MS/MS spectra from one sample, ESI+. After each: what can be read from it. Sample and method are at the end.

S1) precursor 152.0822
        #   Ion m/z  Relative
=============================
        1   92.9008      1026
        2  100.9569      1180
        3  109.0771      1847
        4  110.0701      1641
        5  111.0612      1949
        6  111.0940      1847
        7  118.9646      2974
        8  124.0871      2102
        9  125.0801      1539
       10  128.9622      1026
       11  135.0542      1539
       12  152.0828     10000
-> Tentative composition C7H10N3O+. A better scan would help confirm this. Retention time: 14.3 min.

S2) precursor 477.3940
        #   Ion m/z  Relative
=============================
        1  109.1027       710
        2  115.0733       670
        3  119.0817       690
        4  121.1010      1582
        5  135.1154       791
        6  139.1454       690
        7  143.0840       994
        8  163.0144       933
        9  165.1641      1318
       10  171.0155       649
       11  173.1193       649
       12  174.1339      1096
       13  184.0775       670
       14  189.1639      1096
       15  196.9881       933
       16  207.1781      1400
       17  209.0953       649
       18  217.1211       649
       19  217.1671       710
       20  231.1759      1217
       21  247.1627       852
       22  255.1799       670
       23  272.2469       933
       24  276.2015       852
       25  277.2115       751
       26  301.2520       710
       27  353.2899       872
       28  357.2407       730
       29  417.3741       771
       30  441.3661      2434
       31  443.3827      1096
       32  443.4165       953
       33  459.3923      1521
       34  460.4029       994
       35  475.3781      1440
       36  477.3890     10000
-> Low-mass fragments fit 174.1339 C6H16N5O+, 165.1641 C12H21+, 121.1010 C9H13+, 119.0817 C4H11N2O2+. No confident formula. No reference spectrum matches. Retention time: 11.4 min.

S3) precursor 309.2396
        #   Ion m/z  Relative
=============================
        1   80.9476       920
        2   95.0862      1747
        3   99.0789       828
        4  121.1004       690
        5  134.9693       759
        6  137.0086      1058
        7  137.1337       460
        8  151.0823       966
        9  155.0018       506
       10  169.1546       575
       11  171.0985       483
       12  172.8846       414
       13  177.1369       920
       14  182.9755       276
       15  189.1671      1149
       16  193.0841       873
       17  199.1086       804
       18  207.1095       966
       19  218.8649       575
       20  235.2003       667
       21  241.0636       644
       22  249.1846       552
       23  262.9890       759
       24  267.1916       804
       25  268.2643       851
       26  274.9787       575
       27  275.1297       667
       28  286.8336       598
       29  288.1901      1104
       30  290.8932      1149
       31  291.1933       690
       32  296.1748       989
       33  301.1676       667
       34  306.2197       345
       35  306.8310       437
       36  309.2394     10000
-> Neutral losses: C3H6 to 267.1916. No confident formula. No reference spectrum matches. Retention time: 8.6 min.

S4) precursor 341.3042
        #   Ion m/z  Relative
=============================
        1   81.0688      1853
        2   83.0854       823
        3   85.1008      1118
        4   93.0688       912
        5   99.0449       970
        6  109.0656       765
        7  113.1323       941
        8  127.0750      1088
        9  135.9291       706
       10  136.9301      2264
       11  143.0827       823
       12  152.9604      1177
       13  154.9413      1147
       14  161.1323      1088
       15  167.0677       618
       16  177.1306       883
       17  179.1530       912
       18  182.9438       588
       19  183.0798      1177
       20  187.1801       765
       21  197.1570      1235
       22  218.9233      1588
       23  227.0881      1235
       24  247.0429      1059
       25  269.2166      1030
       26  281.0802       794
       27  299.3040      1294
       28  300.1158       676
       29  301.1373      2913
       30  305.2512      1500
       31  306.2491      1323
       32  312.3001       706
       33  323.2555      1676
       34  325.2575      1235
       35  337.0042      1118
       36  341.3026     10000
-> Low-mass fragments fit 127.0750 C7H11O2+, 113.1323 C8H17+, 85.1008 C6H13+, 83.0854 C6H11+. No confident formula. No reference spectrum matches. Retention time: 8.0 min.

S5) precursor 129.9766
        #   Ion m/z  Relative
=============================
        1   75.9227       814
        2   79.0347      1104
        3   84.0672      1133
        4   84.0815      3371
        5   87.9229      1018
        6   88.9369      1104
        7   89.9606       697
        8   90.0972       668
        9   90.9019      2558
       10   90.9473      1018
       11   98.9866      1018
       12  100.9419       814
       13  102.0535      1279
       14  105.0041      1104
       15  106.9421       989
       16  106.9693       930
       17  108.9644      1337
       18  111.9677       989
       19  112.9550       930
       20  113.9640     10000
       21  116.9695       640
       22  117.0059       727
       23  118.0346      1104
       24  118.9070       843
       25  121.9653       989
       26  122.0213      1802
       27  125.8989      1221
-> Reads as inorganic or metal-containing ion. Retention time: 15.0 min.

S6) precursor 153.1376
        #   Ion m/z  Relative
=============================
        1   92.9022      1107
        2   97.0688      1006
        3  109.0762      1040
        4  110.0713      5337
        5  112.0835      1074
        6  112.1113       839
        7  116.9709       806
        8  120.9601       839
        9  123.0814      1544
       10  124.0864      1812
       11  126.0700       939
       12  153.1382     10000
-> Low-mass fragments fit 112.1113 C7H14N+, 109.0762 C6H9N2+. No confident formula. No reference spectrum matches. Retention time: 14.2 min.

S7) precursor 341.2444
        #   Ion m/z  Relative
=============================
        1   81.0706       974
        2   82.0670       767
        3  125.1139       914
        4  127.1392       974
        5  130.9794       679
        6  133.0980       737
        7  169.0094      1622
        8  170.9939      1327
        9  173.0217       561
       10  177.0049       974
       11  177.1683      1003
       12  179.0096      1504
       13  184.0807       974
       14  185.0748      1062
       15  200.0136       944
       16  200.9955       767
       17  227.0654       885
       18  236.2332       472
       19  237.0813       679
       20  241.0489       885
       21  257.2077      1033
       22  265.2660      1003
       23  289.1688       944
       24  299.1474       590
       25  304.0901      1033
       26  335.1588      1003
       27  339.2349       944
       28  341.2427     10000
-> Tentative composition C21H34NaO2+. This ion alone may not settle the call. Retention time: 11.0 min.

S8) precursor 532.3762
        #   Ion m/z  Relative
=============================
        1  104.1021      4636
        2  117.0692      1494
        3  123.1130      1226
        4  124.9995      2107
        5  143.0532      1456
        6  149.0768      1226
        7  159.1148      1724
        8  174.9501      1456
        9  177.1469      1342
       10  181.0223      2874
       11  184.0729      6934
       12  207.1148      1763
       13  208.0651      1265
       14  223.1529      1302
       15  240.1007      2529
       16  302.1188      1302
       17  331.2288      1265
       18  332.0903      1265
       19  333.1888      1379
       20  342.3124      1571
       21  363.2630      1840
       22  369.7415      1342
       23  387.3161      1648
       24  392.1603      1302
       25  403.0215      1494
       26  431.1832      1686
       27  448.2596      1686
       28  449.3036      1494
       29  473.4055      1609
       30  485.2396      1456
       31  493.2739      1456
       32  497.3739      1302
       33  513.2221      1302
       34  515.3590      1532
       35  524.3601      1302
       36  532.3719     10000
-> Tentative composition C28H55NO6P+. Retention time: 8.1 min.

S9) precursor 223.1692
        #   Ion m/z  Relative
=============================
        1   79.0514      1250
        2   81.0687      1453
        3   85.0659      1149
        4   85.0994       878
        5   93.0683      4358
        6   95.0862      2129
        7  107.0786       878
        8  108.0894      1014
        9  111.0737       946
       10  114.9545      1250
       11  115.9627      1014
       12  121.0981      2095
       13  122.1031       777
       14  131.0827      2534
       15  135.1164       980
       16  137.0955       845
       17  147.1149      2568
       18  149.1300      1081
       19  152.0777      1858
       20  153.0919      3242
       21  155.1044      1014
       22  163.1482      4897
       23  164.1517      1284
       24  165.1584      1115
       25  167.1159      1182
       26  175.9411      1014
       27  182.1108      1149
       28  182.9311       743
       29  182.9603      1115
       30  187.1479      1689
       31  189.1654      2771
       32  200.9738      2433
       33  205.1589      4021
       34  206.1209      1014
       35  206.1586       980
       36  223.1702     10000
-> Ion formula C14H23O2+; adduct and structure open. Retention time: 8.7 min.

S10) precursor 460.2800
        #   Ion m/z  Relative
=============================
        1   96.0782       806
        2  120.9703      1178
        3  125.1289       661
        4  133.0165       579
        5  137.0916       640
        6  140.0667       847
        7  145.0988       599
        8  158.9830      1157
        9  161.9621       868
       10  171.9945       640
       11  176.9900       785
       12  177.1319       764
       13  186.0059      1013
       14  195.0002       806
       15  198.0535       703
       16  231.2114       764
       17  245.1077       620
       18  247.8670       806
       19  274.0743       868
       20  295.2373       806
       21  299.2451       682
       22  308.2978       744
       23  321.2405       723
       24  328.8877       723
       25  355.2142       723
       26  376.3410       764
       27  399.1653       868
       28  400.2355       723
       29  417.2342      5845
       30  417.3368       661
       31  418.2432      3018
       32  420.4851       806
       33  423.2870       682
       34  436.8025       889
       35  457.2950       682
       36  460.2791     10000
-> Tentative composition C21H44NNaO6P+. Retention time: 7.5 min.

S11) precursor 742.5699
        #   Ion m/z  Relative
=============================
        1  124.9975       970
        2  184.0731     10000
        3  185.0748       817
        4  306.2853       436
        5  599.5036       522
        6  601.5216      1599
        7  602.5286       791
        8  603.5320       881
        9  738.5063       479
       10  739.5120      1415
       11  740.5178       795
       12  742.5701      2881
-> Tentative composition C40H82NNaO7P+. This ion alone may not settle the call. Retention time: 13.3 min.
Annotated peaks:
742.5701 = C40H82NNaO7P+ (precursor)
599.5036 = C39H67O4+

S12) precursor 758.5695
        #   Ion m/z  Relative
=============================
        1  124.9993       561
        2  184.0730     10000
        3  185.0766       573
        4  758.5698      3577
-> A weak lead: PC 34:2, C42H80NO8P, [M+H]+. Retention time: 10.8 min.
Annotated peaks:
758.5698 = C42H81NO8P+ (precursor)
184.0730 = C5H15NO4P+
124.9993 = C2H6O4P+

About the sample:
Organism: Homo sapiens
Mass spectrometer: maXis 4G
Study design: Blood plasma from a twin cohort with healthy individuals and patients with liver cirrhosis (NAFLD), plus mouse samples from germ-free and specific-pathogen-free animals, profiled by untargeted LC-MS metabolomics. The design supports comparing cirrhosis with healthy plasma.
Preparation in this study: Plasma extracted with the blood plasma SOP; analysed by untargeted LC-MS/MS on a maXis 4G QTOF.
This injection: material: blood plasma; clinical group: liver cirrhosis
Data set: Nobel twin study blood plasma
Tags: blood, serum, twins, NAFLD, Cirrhosis
Accession: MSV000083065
